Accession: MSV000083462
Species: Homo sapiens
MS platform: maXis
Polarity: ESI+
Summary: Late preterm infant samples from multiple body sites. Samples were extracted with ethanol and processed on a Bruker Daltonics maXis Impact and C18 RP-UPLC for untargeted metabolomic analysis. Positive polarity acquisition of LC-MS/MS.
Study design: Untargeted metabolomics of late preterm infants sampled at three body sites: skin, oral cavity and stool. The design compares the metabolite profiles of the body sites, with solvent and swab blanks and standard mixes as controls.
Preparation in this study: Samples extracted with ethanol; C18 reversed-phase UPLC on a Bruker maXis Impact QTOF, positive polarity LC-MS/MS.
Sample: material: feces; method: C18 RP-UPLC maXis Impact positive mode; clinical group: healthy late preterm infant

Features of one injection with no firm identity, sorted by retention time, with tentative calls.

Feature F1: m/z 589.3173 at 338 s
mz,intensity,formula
125.0947,33,
153.0909,19,C9H13O2+
157.0848,27,C8H13O3+
171.0999,26,
189.1110,43,C9H17O4+
213.1104,38,
227.1269,100,C12H19O4+
228.1283,17,
383.2037,45,C20H31O7+
397.2184,31,
401.2137,62,
415.2294,27,
553.2973,19,C29H45O10+ (loss of 2 H2O)
571.3077,18,C29H47O11+ (loss of H2O)
Call: Ion formula probably C29H49O12+.

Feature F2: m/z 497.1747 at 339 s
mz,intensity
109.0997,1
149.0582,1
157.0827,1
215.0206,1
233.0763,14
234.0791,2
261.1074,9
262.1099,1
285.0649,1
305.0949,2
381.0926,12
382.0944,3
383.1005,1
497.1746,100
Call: Likely formula C25H30O9 ([M+Na]+, ion C25H30NaO9+).

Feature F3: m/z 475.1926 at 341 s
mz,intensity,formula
105.0330,17,C7H5O+
149.0243,5,C8H5O3+
149.0587,100,C9H9O2+
150.0616,10,
163.0739,8,
193.0849,4,C11H13O3+
257.0941,4,
Call: Likely formula C25H30O9 ([M+H]+, ion C25H31O9+). Another ion of the same compound would help confirm this. Estimated probability 0.77.

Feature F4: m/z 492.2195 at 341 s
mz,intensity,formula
105.0330,19,C7H5O+
117.0907,5,C6H13O2+
149.0229,6,C8H5O3+
149.0586,100,C9H9O2+
150.0620,9,
163.0736,8,
193.0844,7,
233.0764,37,
277.0661,6,
381.0918,40,
Call: Likely formula C25H30O9 ([M+NH4]+, ion C25H34NO9+). Another ion of the same compound would help confirm this. Estimated probability 0.78.

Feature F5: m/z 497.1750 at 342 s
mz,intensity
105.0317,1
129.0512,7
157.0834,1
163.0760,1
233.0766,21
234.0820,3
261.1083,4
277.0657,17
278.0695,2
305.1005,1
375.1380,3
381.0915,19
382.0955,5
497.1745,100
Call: Likely formula C25H30O9 ([M+Na]+, ion C25H30NaO9+).

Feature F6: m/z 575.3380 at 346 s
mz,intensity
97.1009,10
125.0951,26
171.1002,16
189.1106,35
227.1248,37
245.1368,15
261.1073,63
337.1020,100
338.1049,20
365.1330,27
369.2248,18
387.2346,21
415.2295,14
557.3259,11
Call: Ion formula probably C29H51O11+. Much of the strong signal is not assigned to this ion.

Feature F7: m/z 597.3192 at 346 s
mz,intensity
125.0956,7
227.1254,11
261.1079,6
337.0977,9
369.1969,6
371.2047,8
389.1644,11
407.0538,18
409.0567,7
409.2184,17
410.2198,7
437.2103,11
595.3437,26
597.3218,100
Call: Ion formula probably C29H50NaO11+. A better scan would help confirm this.

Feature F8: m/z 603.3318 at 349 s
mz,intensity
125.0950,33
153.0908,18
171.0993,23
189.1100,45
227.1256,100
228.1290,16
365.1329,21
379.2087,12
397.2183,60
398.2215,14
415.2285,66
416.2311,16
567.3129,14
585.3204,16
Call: Ion formula probably C30H49O12+. The selected precursor is its M+2 isotope peak.

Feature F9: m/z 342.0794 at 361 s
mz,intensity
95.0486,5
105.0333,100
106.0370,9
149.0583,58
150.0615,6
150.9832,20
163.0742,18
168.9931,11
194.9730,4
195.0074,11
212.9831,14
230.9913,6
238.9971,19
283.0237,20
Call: Probably not a sample metabolite as such: calcium adduct ion, CaC17H19N2OCl+. Estimated probability 0.55.

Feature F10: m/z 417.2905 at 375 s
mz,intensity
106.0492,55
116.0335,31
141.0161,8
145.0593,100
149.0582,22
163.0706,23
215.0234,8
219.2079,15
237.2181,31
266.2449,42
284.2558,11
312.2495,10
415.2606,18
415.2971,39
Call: Likely formula C21H40N2O6 ([M+H]+, ion C21H41N2O6+).

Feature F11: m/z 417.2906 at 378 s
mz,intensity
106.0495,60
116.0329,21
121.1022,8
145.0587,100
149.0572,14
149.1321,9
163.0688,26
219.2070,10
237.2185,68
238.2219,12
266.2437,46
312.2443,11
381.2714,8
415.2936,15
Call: Likely formula C21H40N2O6 ([M+H]+, ion C21H41N2O6+).

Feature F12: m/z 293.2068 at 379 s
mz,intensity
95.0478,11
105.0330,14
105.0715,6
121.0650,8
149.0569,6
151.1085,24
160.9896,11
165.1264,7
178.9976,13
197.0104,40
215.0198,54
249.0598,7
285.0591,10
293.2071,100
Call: Ion formula probably C16H30NaO3+. A better scan would help confirm this.

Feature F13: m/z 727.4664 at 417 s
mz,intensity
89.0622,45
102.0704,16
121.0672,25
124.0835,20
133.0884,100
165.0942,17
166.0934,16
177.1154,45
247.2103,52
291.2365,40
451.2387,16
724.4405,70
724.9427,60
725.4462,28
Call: Ion formula probably C37H68NaO12+. Another ion of the same compound would help confirm this.

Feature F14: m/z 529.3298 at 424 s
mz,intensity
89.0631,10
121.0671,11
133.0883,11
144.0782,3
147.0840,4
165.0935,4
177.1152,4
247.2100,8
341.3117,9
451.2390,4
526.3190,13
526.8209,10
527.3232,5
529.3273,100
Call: Ion formula probably C26H51NaO7P+. Another ion of the same compound would help confirm this.

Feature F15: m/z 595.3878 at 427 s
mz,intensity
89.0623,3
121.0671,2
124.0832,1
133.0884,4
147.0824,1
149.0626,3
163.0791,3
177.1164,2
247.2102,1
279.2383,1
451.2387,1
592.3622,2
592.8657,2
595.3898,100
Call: Ion formula probably C31H56NaO9+. A better scan would help confirm this.

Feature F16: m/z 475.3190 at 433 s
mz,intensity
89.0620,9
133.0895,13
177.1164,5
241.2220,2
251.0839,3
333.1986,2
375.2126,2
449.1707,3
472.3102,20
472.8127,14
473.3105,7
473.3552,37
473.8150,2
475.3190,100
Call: Ion formula probably C27H43N2O5+. This spectrum alone may not be enough to confirm it.

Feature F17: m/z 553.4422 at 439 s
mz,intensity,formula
85.1038,20,
87.0472,7,
89.0628,72,
113.1358,7,
133.0887,100,
134.0921,10,
144.0799,9,C10H10N+
177.1154,44,
178.1189,7,
221.1417,7,
333.1944,7,
371.2354,10,
377.2199,7,
551.3633,33,
Call: Ion formula probably C28H61N2O8+. Another ion of the same compound would help confirm this. Estimated probability 0.81.

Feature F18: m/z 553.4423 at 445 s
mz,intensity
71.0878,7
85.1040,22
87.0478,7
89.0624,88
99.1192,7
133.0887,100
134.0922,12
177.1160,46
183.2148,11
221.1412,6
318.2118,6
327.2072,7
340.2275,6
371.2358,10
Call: Ion formula probably C28H61N2O8+. Another ion of the same compound would help confirm this. Estimated probability 0.83.

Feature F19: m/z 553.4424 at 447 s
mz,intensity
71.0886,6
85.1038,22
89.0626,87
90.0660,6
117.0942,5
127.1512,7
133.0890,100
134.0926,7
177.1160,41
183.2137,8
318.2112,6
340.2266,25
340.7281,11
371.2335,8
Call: Ion formula probably C28H61N2O8+. Another ion of the same compound would help confirm this. Much of the strong signal is not assigned to this ion.

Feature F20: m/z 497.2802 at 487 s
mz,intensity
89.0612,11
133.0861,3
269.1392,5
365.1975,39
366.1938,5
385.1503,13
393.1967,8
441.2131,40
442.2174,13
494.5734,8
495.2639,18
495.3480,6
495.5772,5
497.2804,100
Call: Ion formula probably C24H41N4O5S+. A better scan would help confirm this.

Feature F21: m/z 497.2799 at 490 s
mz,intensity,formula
109.1032,2,C8H13+
184.0749,2,
269.1367,4,C21H17+
329.0850,2,
365.1930,2,
385.1535,17,C20H27NaO4P+ (loss of C8H16)
386.1517,4,
441.2144,42,C24H35NaO4P+ (loss of C4H8)
442.2208,10,
494.5682,5,
495.2713,3,
495.3731,2,
495.5766,3,
497.2787,100,C28H43NaO4P+ precursor
Call: Tentatively bis(2,4-ditert-butylphenyl) hydrogen phosphate, CC(C)(C)c1ccc(OP(=O)(O)Oc2ccc(C(C)(C)C)cc2C(C)(C)C)c(C(C)(C)C)c1 (C28H43O4P, [M+Na]+). Another ion of the same compound would help confirm this. Estimated probability 0.54.

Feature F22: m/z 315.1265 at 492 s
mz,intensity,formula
105.0352,32,C7H5O+
149.0620,100,C9H9O2+ (loss of C9H10O3)
150.0649,11,
Call: [M+H]+ of C18H18O5; probably Diethylene glycol dibenzoate, O=C(OCCOCCOC(=O)c1ccccc1)c1ccccc1 or a near isomer. Estimated probability 0.89.
Possible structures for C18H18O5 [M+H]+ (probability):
  Diethylene glycol dibenzoate, O=C(OCCOCCOC(=O)c1ccccc1)c1ccccc1: 0.45
  not listed: 0.55

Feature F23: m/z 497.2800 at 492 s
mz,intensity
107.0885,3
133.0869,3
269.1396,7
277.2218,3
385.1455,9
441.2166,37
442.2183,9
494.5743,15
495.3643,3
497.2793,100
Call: The ion is C28H43NaO4P+. Another ion of the same compound would help confirm this.

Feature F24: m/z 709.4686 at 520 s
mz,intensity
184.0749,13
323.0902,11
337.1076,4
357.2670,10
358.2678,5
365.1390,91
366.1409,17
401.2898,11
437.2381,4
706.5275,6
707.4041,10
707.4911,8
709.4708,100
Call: Ion formula probably C37H71KN2O6P+. Another ion of the same compound would help confirm this.

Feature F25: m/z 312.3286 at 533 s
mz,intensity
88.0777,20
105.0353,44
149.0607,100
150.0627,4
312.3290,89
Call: The ion is C20H42NO+. A better scan would help confirm this. Much of the strong signal is not assigned to this ion.

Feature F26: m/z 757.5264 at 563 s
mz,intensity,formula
117.0915,4,C6H13O2+
157.1045,2,
175.1346,3,
184.0750,8,
186.1262,2,C11H17NNa+
389.2554,3,
445.2349,2,
447.2988,4,
505.3393,3,
563.3776,3,
621.4233,2,
679.4621,2,
737.5102,2,
757.5264,100,C42H75N2NaO6P+ precursor
Call: Ion formula probably C42H75N2NaO6P+. Another ion of the same compound would help confirm this. Estimated probability 0.87.

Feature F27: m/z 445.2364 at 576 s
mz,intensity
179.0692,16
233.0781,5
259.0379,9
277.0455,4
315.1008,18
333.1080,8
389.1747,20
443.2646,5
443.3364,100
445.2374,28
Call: Ion formula probably C20H39NaO7P+. A better scan would help confirm this. Much of the strong signal is not assigned to this ion.

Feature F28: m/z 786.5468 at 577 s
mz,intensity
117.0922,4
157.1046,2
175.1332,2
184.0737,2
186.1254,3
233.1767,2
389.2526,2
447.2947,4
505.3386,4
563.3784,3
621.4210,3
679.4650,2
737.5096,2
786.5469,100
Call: Ion formula probably C44H78NNaO7P+. Another ion of the same compound would help confirm this.

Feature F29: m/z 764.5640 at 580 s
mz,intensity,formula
87.0449,46,C4H7O2+
99.0819,37,C6H11O+
108.0869,72,
115.0768,72,C6H11O2+
117.0922,100,C6H13O2+
137.1071,32,
157.1223,46,C9H17O2+
166.1281,16,
175.1342,80,C9H19O3+
231.1616,10,C12H23O4+
233.1768,44,C12H25O4+
309.2297,10,
367.2712,10,
425.3169,11,C25H46O3P+
Call: Ion formula probably C44H79NO7P+. A better scan would help confirm this. Estimated probability 0.73.
